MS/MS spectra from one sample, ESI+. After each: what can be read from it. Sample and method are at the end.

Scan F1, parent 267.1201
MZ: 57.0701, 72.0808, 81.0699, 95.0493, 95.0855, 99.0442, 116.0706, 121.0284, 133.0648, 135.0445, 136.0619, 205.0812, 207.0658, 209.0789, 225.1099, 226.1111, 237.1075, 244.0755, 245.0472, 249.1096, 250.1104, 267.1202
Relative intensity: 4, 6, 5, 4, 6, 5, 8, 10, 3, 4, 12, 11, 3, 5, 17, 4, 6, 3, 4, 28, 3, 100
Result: Tentative composition C12H20NaO5+. tR 2.1 min.
Assigned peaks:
  m/z 57.0701 C4H9+
  m/z 81.0699 C6H9+
  m/z 95.0493 C6H7O+
  m/z 95.0855 C7H11+
  m/z 99.0442 C5H7O2+
  m/z 121.0284 C7H5O2+
  m/z 133.0648 C9H9O+
  m/z 135.0445 C8H7O2+
  m/z 209.0789 C9H14NaO4+ loss of C3H6O
  m/z 225.1099 C10H18NaO4+ loss of C2H2O
  m/z 249.1096 C12H18NaO4+ loss of H2O
  m/z 267.1202 C12H20NaO5+ (precursor)

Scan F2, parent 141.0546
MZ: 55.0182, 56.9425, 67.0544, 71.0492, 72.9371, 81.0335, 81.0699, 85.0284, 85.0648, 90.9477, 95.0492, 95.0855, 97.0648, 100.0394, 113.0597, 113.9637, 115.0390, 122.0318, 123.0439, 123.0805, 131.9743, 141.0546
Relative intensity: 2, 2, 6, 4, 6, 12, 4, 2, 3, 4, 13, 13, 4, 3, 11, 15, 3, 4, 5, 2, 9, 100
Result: Tentative composition C7H9O3+. tR 2.1 min.
Assigned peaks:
  m/z 55.0182 C3H3O+ loss of C4H6O2
  m/z 67.0544 C5H7+ loss of C2H2O3
  m/z 71.0492 C4H7O+ loss of C3H2O2
  m/z 81.0335 C5H5O+ loss of C2H4O2
  m/z 85.0284 C4H5O2+ loss of C3H4O
  m/z 85.0648 C5H9O+ loss of C2O2
  m/z 95.0492 C6H7O+ loss of CH2O2
  m/z 97.0648 C6H9O+ loss of CO2
  m/z 113.0597 C6H9O2+ loss of CO
  m/z 115.0390 C5H7O3+ loss of C2H2
  m/z 123.0439 C7H7O2+ loss of H2O
  m/z 141.0546 C7H9O3+ (precursor)

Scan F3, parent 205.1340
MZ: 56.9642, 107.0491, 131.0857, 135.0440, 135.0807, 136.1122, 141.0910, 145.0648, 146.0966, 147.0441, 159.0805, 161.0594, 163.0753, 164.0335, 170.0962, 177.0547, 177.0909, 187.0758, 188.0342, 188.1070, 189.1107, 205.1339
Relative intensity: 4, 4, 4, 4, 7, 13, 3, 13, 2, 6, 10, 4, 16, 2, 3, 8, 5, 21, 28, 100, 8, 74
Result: Tentative composition C12H17N2O+. tR 2.1 min.
Assigned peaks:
  m/z 107.0491 C7H7O+ loss of C5H10N2
  m/z 131.0857 C10H11+ loss of C2H6N2O
  m/z 135.0807 C9H11O+ loss of C3H6N2
  m/z 136.1122 C9H14N+ loss of C3H3NO
  m/z 145.0648 C10H9O+ loss of C2H8N2
  m/z 159.0805 C11H11O+ loss of CH6N2
  m/z 188.1070 C12H14NO+ loss of NH3
  m/z 205.1339 C12H17N2O+ (precursor)

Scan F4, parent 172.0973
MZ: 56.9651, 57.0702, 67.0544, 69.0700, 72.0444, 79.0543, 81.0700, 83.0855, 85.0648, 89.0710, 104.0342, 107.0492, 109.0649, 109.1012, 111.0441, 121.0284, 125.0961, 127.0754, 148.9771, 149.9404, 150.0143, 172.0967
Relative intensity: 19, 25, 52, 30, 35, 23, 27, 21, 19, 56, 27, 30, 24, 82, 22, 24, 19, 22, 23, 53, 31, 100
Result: Tentative composition C8H14NO3+. tR 2.1 min.
Assigned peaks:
  m/z 57.0702 C4H9+
  m/z 67.0544 C5H7+
  m/z 69.0700 C5H9+
  m/z 72.0444 C3H6NO+
  m/z 79.0543 C6H7+ loss of C2H7NO3
  m/z 81.0700 C6H9+ loss of C2H5NO3
  m/z 83.0855 C6H11+ loss of C2H3NO3
  m/z 85.0648 C5H9O+ loss of C3H5NO2
  m/z 104.0342 C3H6NO3+ loss of C5H8
  m/z 107.0492 C7H7O+ loss of CH7NO2
  m/z 109.0649 C7H9O+ loss of CH5NO2
  m/z 111.0441 C6H7O2+ loss of C2H7NO
  m/z 127.0754 C7H11O2+ loss of CH3NO
  m/z 172.0967 C8H14NO3+ (precursor)

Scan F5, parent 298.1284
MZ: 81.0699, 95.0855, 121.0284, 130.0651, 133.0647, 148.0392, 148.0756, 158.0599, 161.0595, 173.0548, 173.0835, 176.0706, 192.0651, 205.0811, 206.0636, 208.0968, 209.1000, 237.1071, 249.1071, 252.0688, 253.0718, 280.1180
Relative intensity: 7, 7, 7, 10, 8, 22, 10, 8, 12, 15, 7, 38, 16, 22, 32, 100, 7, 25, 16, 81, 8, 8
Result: Tentative composition C14H20NO6+. tR 2.1 min.
Assigned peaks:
  m/z 81.0699 C6H9+
  m/z 95.0855 C7H11+
  m/z 121.0284 C7H5O2+
  m/z 130.0651 C9H8N+
  m/z 133.0647 C9H9O+
  m/z 148.0392 C8H6NO2+
  m/z 148.0756 C9H10NO+
  m/z 158.0599 C10H8NO+
  m/z 161.0595 C10H9O2+
  m/z 176.0706 C10H10NO2+
  m/z 192.0651 C10H10NO3+
  m/z 208.0968 C11H14NO3+ loss of C3H6O3
  m/z 280.1180 C14H18NO5+ loss of H2O
Possible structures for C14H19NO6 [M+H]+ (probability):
  Triticone E, CCC=C1C=CC(=O)C(O)C12C(=O)N(OC)C(C)(O)C2O (0.10)
  something else (0.90)

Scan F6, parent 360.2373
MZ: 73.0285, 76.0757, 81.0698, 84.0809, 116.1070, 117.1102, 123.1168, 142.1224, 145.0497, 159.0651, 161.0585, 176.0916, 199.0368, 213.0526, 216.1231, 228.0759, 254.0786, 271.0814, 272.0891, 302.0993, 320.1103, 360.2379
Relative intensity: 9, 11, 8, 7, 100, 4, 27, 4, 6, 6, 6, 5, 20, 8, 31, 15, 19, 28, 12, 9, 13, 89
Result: Tentative composition C18H34NO6+. tR 2.1 min.
Assigned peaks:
  m/z 73.0285 C3H5O2+
  m/z 76.0757 C3H10NO+
  m/z 81.0698 C6H9+
  m/z 84.0809 C5H10N+
  m/z 116.1070 C6H14NO+
  m/z 123.1168 C9H15+
  m/z 142.1224 C8H16NO+
  m/z 145.0497 C6H9O4+
  m/z 159.0651 C7H11O4+
  m/z 176.0916 C7H14NO4+
  m/z 216.1231 C10H18NO4+
  m/z 360.2379 C18H34NO6+ (precursor)

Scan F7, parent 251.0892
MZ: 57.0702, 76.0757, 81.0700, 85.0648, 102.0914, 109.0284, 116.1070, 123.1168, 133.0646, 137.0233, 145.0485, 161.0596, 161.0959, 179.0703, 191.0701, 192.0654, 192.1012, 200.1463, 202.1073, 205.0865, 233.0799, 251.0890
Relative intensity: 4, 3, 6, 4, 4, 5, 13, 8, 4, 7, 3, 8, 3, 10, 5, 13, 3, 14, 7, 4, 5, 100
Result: Neutral losses: H2O to 233.0799. Low-mass fragments fit 123.1168 C9H15+, 116.1070 C6H14NO+, 109.0284 C6H5O2+, 102.0914 C5H12NO+, 85.0648 C5H9O+, 81.0700 C6H9+, 76.0757 C3H10NO+, 57.0702 C4H9+. tR 2.1 min.

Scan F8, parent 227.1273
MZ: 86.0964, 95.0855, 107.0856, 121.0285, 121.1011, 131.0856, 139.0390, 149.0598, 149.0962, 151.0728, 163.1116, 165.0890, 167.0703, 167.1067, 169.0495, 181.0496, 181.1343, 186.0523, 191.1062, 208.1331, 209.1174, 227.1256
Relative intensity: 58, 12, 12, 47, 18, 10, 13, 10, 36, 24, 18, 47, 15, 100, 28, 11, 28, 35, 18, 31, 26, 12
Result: Neutral losses: H2O to 209.1174, 2 H2O to 191.1062, C2H4O2 to 167.1067, CH2O2 + H2O to 163.1116. Low-mass fragments fit 169.0495 C8H9O4+, 163.1116 C11H15O+, 149.0962 C10H13O+, 139.0390 C7H7O3+, 121.1011 C9H13+, 107.0856 C8H11+, 95.0855 C7H11+, 86.0964 C5H12N+. tR 2.1 min.

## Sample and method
MS platform: Q Exactive
Preparation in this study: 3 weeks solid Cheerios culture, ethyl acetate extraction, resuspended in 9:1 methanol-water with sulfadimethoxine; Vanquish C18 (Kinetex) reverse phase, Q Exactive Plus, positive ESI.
Run type: pooled QC
Method: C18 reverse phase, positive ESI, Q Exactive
Data set: Chemical and Genetic Fungal Diversity
Repository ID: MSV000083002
